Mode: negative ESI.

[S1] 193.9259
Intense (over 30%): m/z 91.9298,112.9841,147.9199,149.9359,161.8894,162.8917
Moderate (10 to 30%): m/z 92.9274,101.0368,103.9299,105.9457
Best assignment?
Likely inorganic or metal-containing ion. The spectrum may be mixed. It comes off at 37.7 min. CE 21.5.

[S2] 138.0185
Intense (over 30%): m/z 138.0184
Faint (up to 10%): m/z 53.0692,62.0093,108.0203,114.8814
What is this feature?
Likely inorganic or metal-containing ion. A better scan would help confirm this. It comes off at 37.7 min. CE 21.5.

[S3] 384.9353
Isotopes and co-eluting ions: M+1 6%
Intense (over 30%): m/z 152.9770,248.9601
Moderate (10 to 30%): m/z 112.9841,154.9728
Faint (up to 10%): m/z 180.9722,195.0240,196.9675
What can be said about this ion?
Likely inorganic or metal-containing ion. It comes off at 37.7 min. CE 21.5.

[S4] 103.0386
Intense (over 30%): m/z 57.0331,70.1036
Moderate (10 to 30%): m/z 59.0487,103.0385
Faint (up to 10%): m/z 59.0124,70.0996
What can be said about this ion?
Neutral losses: CO2 to 59.0487, CH2O2 to 57.0331. It comes off at 37.7 min. CE 21.5.

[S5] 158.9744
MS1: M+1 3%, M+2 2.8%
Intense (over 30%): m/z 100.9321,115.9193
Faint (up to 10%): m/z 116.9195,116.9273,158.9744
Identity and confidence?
Likely inorganic or metal-containing ion. It comes off at 37.7 min. CE 21.5.

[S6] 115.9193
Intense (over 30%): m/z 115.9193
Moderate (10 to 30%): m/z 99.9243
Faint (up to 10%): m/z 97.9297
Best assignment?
Likely inorganic or metal-containing ion. A better scan would help confirm this. It comes off at 37.7 min. CE 21.5.

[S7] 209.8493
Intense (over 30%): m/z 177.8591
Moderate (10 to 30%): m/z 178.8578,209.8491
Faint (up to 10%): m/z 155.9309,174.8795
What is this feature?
Likely inorganic or metal-containing ion. It comes off at 37.7 min. CE 21.5.

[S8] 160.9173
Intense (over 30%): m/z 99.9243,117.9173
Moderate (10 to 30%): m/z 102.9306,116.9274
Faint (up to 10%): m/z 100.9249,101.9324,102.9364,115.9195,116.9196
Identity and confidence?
Likely inorganic or metal-containing ion. The spectrum may be mixed. It comes off at 37.7 min. CE 21.5.

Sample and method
Species: Solanum lycopersicum
Instrument: Thermo Q Exactive Plus Orbitrap
Study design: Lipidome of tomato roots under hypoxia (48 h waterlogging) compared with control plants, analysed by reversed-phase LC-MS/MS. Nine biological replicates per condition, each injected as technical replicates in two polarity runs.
Treatment: hypoxia (48 h waterlogging)
Strain: Moneymaker
Material: roots
Extract: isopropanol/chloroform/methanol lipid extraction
Method: C30 reversed phase, negative mode
Study: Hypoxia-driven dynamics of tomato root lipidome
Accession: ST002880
